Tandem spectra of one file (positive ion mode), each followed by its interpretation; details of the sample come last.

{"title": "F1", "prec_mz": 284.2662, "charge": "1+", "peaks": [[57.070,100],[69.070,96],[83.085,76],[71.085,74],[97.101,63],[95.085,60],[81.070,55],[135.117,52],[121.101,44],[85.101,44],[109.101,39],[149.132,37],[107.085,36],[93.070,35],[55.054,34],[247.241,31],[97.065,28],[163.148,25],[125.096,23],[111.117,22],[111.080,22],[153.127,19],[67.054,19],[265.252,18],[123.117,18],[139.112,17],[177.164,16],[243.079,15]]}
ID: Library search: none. No formula scored well. By mass alone: 83.085 C6H11+, 81.070 C6H9+, 71.085 C5H11+, 69.070 C5H9+, 67.054 C5H7+, 57.070 C4H9+, 55.054 C4H7+. RT = 80 s

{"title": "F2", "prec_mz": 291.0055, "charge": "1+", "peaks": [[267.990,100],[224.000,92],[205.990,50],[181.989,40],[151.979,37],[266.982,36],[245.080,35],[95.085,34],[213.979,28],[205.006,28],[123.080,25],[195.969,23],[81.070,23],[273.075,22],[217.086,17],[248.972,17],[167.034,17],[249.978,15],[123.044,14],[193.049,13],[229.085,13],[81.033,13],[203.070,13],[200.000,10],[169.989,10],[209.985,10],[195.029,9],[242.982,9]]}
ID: Reads as metal adduct ion. RT = 83 s

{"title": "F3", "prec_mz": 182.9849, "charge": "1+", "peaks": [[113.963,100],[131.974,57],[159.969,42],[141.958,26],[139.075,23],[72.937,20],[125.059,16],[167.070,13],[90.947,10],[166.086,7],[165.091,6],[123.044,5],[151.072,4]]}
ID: Reads as inorganic or metal-containing ion. RT = 83 s

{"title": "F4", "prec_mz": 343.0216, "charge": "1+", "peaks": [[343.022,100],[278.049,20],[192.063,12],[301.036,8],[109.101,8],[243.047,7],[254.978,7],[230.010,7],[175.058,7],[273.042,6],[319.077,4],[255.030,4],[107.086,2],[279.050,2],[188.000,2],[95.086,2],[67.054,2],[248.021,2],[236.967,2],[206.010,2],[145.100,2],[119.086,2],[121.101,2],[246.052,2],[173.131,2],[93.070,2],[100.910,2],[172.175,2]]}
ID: Best ion formula, uncertain: C12H14Cl2N2NaO4+. This ion alone may not settle the call. RT = 84 s

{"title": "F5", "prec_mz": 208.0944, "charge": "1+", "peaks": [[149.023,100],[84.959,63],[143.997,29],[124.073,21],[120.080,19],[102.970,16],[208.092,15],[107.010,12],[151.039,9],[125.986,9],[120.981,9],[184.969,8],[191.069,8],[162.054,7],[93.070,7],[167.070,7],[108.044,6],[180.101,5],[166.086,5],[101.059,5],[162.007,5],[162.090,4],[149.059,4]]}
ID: Best ion formula, uncertain: C9H15NNaO3+. This ion alone may not settle the call. Some main peaks are unassigned, so the spectrum may be mixed. RT = 86 s

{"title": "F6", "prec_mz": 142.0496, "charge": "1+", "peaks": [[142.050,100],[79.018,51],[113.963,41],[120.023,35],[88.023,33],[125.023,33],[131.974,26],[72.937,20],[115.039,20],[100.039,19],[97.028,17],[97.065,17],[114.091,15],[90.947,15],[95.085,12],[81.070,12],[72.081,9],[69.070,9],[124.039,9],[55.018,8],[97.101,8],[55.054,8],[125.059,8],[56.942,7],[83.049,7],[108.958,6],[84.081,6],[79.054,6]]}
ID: The ion is C6H8NO3+. This scan alone may not settle the call. RT = 86 s

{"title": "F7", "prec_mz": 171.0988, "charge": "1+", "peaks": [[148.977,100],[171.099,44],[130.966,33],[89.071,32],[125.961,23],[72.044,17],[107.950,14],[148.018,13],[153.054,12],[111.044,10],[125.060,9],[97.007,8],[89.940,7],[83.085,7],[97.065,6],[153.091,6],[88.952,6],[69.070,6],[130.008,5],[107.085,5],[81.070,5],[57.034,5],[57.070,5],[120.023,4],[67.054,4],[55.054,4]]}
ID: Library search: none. No formula scored well. By mass alone: 125.060 C7H9O2+, 111.044 C6H7O2+, 97.065 C6H9O+. RT = 87 s

{"title": "F8", "prec_mz": 245.1354, "charge": "1+", "peaks": [[86.096,100,"C5H12N+"],[151.072,72],[165.088,47,"C6H9N6+ (loss of C2H8O3)"],[195.098,25,"C7H11N6O+ (loss of CH6O2)"],[91.054,16],[130.065,12],[175.086,10],[183.099,10,"C6H11N6O+ (loss of C2H6O2)"],[85.028,9,"C4H5O2+"],[227.125,9,"C8H15N6O2+ (loss of H2O)"],[203.082,9],[176.971,7],[69.070,7],[213.109,7,"C7H13N6O2+ (loss of CH4O)"],[133.101,7],[121.101,7],[161.132,7],[119.085,6],[147.117,6],[175.148,6],[95.085,6],[81.070,5],[57.070,5,"C4H9+"],[105.070,5],[107.085,5],[109.101,4]]}
ID: Best ion formula, uncertain: C8H17N6O3+. RT = 89 s

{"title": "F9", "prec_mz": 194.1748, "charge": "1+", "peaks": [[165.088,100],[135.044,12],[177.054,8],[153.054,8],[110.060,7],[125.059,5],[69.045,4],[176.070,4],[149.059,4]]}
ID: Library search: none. No formula scored well. RT = 89 s

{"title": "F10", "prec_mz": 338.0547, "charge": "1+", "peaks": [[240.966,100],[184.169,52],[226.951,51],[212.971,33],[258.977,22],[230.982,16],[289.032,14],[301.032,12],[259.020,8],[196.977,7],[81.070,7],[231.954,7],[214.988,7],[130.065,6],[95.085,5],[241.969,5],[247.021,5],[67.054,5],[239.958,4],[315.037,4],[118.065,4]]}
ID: Reads as inorganic or metal-containing ion. This scan alone may not settle the call. RT = 90 s

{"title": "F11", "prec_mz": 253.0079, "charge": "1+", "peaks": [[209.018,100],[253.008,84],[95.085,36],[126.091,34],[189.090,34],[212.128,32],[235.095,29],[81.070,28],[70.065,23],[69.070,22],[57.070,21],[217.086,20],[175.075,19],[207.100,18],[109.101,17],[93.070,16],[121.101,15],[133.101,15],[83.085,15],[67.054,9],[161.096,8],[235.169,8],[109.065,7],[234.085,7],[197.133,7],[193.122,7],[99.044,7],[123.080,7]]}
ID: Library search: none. No formula scored well. Neutral losses: CO2 to 209.018. RT = 90 s

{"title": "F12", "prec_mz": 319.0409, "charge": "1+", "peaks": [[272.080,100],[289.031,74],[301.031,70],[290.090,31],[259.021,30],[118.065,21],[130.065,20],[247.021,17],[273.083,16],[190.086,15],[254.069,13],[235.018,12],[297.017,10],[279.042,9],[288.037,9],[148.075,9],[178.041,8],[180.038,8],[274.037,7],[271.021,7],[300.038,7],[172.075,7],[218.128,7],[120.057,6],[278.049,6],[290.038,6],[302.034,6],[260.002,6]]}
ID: Best ion formula, uncertain: C13H12NaO8+. This scan alone may not settle the call. RT = 90 s

{"title": "F13", "prec_mz": 485.3571, "charge": "1+", "peaks": [[102.091,100,"C5H12NO+"],[485.358,35,"C26H49N2O6+ (precursor)"],[272.079,27],[290.090,9],[123.116,8,"C9H15+"],[184.169,7,"C11H22NO+"],[221.011,5],[302.194,5],[305.131,4]]}
ID: Tentatively CC1(C)CC(OC(=O)CCC(=O)OC2CC(C)(C)N(CCO)C(C)(C)C2)CC(C)(C)N1CCO (C26H48N2O6, [M+H]+). RT = 91 s.
Chance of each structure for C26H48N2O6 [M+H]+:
CC1(C)CC(OC(=O)CCC(=O)OC2CC(C)(C)N(CCO)C(C)(C)C2)CC(C)(C)N1CCO (0.69)
CCON1C(C)(C)CC(OC(=O)CCC(=O)OC2CC(C)(C)N(OCC)C(C)(C)C2)CC1(C)C (0.04)
none of these (0.27)

{"title": "F14", "prec_mz": 430.2934, "charge": "1+", "peaks": [[214.107,100,"C10H16NO4+"],[368.107,99],[412.284,63,"C26H38NO3+ (loss of H2O)"],[170.117,44,"C9H16NO2+"],[182.117,24,"C10H16NO2+"],[272.080,20],[369.109,17],[340.226,16,"C22H30NO2+ (loss of C4H10O2)"],[161.132,16,"C12H17+"],[271.204,13],[358.238,12,"C22H32NO3+ (loss of C4H8O)"],[253.195,7,"C19H25+"],[225.163,7,"C17H21+"],[109.101,7,"C8H13+"],[157.099,7],[413.290,7],[213.163,7,"C16H21+"],[196.133,6,"C11H18NO2+"],[143.085,6,"C11H11+"],[394.273,6,"C26H36NO2+ (loss of 2 H2O)"],[312.043,6],[215.110,5],[216.123,5,"C10H18NO4+"],[121.101,5,"C9H13+"],[386.117,5],[119.085,5,"C9H11+"],[97.065,5,"C6H9O+"],[355.215,5]]}
ID: [M+H]+ of C26H39NO4; probably CCC(C)c1c(O)c(C(=O)C2C3C(C)CC(C)CC3C=CC2C2(C)OC2C)c(O)n1C or a near isomer. RT = 91 s.
Chance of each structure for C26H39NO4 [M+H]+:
CCC(C)c1c(O)c(C(=O)C2C3C(C)CC(C)CC3C=CC2C2(C)OC2C)c(O)n1C (0.49)
C=C(C(C)O)C1C=CC2CC(C)CC(C)C2C1C(O)=C1C(=O)C(C(C)CC)N(C)C1=O (0.10)
CC1=CC2CC(C)CC(C)C2C(C(=O)C2=C(O)C(C(C)C)N(C)C2=O)C1C1(C)OC1C (0.05)
none of these (0.36)

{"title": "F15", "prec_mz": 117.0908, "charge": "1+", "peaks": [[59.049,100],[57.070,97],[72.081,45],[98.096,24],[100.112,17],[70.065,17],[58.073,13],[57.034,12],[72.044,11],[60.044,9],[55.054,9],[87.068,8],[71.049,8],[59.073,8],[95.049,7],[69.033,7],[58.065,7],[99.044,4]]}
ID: Possibly a dimer of the ion at 59.049. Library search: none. No formula scored well. Neutral losses: C2H4O2 to 57.070. By mass alone: 72.081 C4H10N+, 72.044 C3H6NO+, 71.049 C4H7O+, 70.065 C4H8N+, 60.044 C2H6NO+, 59.049 C3H7O+, 58.065 C3H8N+, 57.070 C4H9+, 57.034 C3H5O+, 55.054 C4H7+. RT = 94 s

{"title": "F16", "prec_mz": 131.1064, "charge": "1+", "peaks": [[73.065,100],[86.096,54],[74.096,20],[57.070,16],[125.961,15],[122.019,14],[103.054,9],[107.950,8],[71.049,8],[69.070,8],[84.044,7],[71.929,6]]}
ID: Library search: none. No formula scored well. By mass alone: 86.096 C5H12N+, 74.096 C4H12N+, 73.065 C4H9O+, 71.049 C4H7O+, 69.070 C5H9+, 57.070 C4H9+. RT = 94 s

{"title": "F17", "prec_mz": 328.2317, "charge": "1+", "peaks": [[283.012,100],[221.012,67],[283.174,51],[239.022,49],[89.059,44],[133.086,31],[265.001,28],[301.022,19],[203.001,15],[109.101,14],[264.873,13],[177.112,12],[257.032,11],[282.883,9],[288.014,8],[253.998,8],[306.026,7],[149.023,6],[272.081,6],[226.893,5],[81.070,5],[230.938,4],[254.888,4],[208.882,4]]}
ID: Best ion formula, uncertain: C14H34NO7+. This scan alone may not settle the call. Some main peaks are unassigned, so the spectrum may be mixed. RT = 95 s

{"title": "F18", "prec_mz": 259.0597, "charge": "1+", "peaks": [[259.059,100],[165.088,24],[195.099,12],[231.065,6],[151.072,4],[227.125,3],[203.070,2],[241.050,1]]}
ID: The ion is C14H11O5+. This scan alone may not settle the call. RT = 96 s

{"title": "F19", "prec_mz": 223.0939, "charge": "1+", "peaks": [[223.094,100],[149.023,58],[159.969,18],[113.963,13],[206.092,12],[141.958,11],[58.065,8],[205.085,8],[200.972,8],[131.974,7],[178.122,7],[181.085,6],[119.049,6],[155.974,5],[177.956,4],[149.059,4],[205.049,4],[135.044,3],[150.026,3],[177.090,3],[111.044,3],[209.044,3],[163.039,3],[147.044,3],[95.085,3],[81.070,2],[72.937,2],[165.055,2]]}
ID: Best ion formula, uncertain: C10H16NaO4+. This ion alone may not settle the call. RT = 96 s

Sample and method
Source: Alternaria
MS platform: Q Exactive
Extract: ethyl acetate
Material: fungal culture extract
Time: 3 weeks
Method: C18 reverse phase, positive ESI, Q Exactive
Dataset: Chemical and Genetic Fungal Diversity
